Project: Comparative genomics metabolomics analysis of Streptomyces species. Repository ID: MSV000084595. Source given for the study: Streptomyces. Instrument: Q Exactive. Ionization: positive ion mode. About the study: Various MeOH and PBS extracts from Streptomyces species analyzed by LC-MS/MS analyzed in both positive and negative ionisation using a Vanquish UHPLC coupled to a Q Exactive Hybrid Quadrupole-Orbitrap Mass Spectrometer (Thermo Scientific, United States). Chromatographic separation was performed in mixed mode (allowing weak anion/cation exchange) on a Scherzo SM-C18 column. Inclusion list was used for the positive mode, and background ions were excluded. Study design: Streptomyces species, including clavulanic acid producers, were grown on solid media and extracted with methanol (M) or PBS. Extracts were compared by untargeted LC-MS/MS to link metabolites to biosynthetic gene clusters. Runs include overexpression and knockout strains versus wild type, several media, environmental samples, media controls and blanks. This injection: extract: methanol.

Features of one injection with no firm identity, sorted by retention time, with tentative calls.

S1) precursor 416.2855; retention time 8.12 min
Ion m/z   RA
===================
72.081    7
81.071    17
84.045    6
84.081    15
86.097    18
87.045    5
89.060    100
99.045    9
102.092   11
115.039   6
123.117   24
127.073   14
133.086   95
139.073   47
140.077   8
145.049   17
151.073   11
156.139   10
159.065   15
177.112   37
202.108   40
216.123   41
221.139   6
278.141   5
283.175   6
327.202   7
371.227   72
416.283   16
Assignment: Best ion formula, uncertain: C18H42NO9+. Likely class: Organooxygen compounds. This scan alone may not settle the call.
Annotated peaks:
81.071: C6H9+
87.045: C4H7O2+
89.060: C4H9O2+
99.045: C5H7O2+
115.039: C5H7O3+
123.117: C9H15+
133.086: C6H13O3+
145.049: C6H9O4+
156.139: C9H18NO+
159.065: C7H11O4+
177.112: C8H17O4+
202.108: C9H16NO4+
216.123: C10H18NO4+
221.139: C10H21O5+
327.202: C14H31O8+ (loss of C4H11NO)
416.283: precursor

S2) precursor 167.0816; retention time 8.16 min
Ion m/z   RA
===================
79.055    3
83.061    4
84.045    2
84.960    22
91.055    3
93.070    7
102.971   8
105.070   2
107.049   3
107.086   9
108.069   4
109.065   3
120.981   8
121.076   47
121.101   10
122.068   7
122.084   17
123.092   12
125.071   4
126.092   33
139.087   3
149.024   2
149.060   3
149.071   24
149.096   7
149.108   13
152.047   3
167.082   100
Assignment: Ion C8H11N2O2+, likely [M+H]+ of C8H10N2O2; structure open.

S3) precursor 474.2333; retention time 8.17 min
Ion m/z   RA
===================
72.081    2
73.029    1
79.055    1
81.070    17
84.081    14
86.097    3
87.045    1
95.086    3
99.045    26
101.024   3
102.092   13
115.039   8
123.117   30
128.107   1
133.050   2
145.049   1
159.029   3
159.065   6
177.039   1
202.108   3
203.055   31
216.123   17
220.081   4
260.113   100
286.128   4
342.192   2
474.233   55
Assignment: Best ion formula, uncertain: C22H36NO10+.
Annotated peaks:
81.070: C6H9+
84.081: C5H10N+
99.045: C5H7O2+
102.092: C5H12NO+
115.039: C5H7O3+
123.117: C9H15+
159.065: C7H11O4+
203.055: C8H11O6+
216.123: C10H18NO4+
220.081: C8H14NO6+
260.113: C11H18NO6+
474.233: precursor

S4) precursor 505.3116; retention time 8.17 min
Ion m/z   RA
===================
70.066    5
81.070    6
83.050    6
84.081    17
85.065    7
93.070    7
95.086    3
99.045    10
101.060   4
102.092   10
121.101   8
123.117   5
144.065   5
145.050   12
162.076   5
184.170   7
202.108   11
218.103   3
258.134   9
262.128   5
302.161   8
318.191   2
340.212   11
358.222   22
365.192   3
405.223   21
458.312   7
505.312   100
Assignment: Candidate ion formulas, none certain: C24H45N2O9+ 0.60. If C24H45N2O9+: peaks explained: 405.223 C18H33N2O8+, 358.222 C18H32NO6+, 318.191 C15H28NO6+, 302.161 C14H24NO6+, 262.128 C11H20NO6+, 258.134 C12H20NO5+, 218.103 C9H16NO5+, 202.108 C9H16NO4+, 184.170 C11H22NO+, 162.076 C6H12NO4+, 145.050 C6H9O4+, 144.065 C6H10NO3+, 123.117 C9H15+, 121.101 C9H13+, 102.092 C5H12NO+, 101.060 C5H9O2+, 99.045 C5H7O2+, 95.086 C7H11+, 93.070 C7H9+, 85.065 C5H9O+, 84.081 C5H10N+, 83.050 C5H7O+, 81.070 C6H9+, 70.066 C4H8N+. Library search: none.

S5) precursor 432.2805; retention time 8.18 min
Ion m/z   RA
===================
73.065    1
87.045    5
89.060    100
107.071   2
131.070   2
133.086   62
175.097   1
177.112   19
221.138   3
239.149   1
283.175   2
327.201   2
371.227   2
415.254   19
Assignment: [M+NH4]+ of C18H38O10, probably Nonaethylene glycol, OCCOCCOCCOCCOCCOCCOCCOCCOCCO. Likely class: Organooxygen compounds.
Annotated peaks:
87.045: C4H7O2+
89.060: C4H9O2+ from *CCOCCO
133.086: C6H13O3+ from *CCOCCOCCO
177.112: C8H17O4+ from *CCOCCOCCOCCO
415.254: C18H39O10+ (loss of NH3)
Candidates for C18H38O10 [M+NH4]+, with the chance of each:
Nonaethylene glycol, OCCOCCOCCOCCOCCOCCOCCOCCOCCO 88%
not listed 12%

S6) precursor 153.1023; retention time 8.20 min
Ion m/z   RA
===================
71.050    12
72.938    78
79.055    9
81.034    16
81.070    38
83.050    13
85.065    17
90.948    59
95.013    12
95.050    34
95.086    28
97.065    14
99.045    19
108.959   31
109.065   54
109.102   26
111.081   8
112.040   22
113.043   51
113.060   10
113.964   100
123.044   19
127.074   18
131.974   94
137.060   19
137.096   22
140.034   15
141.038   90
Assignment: Best ion formula, uncertain: C8H13N2O+. This spectrum alone may not be enough to confirm it. Much of the strong signal is not assigned to this ion.

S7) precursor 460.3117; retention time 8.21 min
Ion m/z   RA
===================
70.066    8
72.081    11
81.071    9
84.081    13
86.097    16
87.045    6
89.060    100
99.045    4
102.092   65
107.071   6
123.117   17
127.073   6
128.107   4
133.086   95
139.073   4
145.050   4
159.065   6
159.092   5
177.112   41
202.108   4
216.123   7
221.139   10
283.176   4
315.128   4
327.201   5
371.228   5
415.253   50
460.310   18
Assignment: Best ion formula, uncertain: C20H46NO10+. Likely class: Organooxygen compounds.
Annotated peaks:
81.071: C6H9+
87.045: C4H7O2+
89.060: C4H9O2+
107.071: C4H11O3+
123.117: C9H15+
133.086: C6H13O3+
159.065: C7H11O4+
177.112: C8H17O4+
216.123: C10H18NO4+
221.139: C10H21O5+
371.228: C16H35O9+ (loss of C4H11NO)
460.310: precursor

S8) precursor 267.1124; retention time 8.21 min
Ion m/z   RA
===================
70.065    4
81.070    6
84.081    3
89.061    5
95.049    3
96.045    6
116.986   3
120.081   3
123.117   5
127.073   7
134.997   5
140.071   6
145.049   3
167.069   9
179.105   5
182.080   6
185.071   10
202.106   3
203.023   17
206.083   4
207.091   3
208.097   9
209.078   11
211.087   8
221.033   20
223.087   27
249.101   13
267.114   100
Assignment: Composition C16H15N2O2+; not identified further. This scan alone may not settle the call.

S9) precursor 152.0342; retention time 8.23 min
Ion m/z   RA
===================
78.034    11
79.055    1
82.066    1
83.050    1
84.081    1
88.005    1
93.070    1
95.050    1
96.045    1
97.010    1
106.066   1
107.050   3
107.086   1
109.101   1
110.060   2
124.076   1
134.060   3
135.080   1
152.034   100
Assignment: Composition C7H6NO3+; not identified further. This scan alone may not settle the call.

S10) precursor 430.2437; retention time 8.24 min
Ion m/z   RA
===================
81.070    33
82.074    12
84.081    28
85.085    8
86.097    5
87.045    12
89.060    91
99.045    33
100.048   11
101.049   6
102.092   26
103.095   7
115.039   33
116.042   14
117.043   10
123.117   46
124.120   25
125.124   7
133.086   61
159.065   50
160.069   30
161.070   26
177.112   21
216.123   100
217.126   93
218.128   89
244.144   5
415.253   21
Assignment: Best ion formula, uncertain: C21H36NO8+. This scan alone may not settle the call.
Annotated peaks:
81.070: C6H9+
84.081: C5H10N+
86.097: C5H12N+
87.045: C4H7O2+
89.060: C4H9O2+
99.045: C5H7O2+
102.092: C5H12NO+
115.039: C5H7O3+
123.117: C9H15+
133.086: C6H13O3+
159.065: C7H11O4+
177.112: C8H17O4+
216.123: C10H18NO4+

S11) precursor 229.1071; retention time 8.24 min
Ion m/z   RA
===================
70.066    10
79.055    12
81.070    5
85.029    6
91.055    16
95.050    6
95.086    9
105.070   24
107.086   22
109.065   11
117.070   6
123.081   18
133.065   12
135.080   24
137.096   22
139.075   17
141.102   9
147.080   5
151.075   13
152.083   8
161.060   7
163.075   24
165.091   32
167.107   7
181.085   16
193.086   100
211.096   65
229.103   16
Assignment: Mass differences fit 2 H2O to 193.086, CH2O2 + H2O to 165.091. Low-mass fragments fit 137.096 C9H13O+, 135.080 C9H11O+, 123.081 C8H11O+, 109.065 C7H9O+, 107.086 C8H11+, 105.070 C8H9+, 95.086 C7H11+, 95.050 C6H7O+, 91.055 C7H7+, 85.029 C4H5O2+, 81.070 C6H9+, 79.055 C6H7+, 70.066 C4H8N+. Commonly read as 91.055 (benzyl or tropylium), though other structures fit. Formula: undetermined. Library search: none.

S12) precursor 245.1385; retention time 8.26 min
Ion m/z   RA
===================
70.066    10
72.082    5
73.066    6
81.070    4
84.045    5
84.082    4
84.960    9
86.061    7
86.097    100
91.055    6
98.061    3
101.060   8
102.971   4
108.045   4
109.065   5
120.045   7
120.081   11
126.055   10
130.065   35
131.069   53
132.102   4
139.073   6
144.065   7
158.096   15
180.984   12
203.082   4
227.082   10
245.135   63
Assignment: Low-mass fragments fit 158.096 C11H12N+, 130.065 C9H8N+, 120.081 C8H10N+, 101.060 C5H9O2+, 86.097 C5H12N+, 86.061 C4H8NO+, 84.045 C4H6NO+. Commonly read as 130.065 (indole methylene), 86.097 (leucine or isoleucine immonium), though other structures fit. Formula: undetermined. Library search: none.

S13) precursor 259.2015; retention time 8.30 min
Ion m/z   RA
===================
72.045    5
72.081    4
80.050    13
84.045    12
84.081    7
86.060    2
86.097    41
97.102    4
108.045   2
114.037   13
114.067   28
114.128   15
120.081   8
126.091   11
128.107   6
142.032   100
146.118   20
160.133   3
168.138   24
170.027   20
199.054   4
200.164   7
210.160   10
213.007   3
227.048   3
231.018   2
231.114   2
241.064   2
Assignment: Ion C13H27N2O3+, likely [M+H]+ of C13H26N2O3; structure open.

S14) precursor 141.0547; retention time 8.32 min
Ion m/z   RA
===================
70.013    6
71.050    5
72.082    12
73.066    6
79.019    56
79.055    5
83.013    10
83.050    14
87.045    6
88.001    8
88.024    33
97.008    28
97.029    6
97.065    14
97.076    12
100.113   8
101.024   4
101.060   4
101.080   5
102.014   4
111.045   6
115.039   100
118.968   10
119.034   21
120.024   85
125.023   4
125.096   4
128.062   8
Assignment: Composition C7H9O3+; not identified further. Much of the strong signal is not assigned to this ion.

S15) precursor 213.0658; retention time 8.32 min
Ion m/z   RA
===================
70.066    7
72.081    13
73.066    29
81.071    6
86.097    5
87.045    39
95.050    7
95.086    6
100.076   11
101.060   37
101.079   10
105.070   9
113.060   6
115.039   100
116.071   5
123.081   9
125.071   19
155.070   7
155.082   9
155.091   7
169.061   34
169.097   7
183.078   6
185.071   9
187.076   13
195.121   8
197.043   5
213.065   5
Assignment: Best ion formula, uncertain: C12H9N2O2+. This spectrum alone may not be enough to confirm it. Much of the strong signal is not assigned to this ion.

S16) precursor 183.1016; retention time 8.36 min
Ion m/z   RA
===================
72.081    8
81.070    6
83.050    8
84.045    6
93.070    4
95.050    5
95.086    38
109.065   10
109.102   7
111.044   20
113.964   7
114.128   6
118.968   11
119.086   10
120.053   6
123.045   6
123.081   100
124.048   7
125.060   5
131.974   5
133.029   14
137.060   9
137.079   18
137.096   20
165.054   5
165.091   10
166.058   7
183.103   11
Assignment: Ion C10H15O3+, likely [M+H]+ of C10H14O3; structure open.
Annotated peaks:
81.070: C6H9+
83.050: C5H7O+
95.050: C6H7O+ (loss of C4H8O2)
95.086: C7H11+ (loss of C3H4O3)
109.065: C7H9O+ (loss of C3H6O2)
109.102: C8H13+ (loss of C2H2O3)
111.044: C6H7O2+ (loss of C4H8O)
119.086: C9H11+ (loss of CH2O2 + H2O)
123.045: C7H7O2+ (loss of C3H8O)
123.081: C8H11O+ (loss of C2H4O2)
125.060: C7H9O2+ (loss of C3H6O)
137.060: C8H9O2+ (loss of C2H6O)
137.096: C9H13O+ (loss of CH2O2)
165.091: C10H13O2+ (loss of H2O)
183.103: precursor

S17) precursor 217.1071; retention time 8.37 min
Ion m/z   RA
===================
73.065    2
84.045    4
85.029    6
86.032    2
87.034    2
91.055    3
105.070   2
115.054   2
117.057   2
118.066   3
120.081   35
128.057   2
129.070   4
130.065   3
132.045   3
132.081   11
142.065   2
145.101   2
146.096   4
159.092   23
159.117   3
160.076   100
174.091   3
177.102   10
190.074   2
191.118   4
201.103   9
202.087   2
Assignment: Low-mass fragments fit 160.076 C10H10NO+, 159.092 C10H11N2+, 132.081 C9H10N+, 120.081 C8H10N+, 85.029 C4H5O2+. Commonly read as 159.092 (tryptophan immonium), 120.081 (phenylalanine immonium), though other structures fit. Formula: undetermined. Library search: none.

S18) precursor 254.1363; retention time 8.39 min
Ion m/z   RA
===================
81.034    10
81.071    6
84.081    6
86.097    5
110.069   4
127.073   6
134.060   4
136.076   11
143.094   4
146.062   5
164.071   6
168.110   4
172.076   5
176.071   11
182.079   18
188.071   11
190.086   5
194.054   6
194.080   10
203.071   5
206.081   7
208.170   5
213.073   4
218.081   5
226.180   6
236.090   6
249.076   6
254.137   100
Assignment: Ion C11H21NNaO4+, likely [M+Na]+ of C11H21NO4; structure open. This scan alone may not settle the call.
Annotated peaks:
81.034: C5H5O+
81.071: C6H9+
84.081: C5H10N+
86.097: C5H12N+
127.073: C5H12NaO2+
134.060: C8H8NO+
136.076: C8H10NO+
182.079: C7H13NNaO3+ (loss of C4H8O)
194.080: C8H13NNaO3+ (loss of C3H8O)
254.137: precursor

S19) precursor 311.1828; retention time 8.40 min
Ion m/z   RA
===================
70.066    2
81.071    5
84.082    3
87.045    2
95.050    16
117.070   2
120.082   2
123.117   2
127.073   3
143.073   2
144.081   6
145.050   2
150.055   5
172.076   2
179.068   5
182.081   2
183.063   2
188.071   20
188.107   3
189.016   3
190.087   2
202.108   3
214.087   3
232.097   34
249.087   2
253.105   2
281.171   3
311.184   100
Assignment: Low-mass fragments fit 145.050 C6H9O4+, 123.117 C9H15+, 117.070 C9H9+, 95.050 C6H7O+, 87.045 C4H7O2+, 81.071 C6H9+. Formula: undetermined. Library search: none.
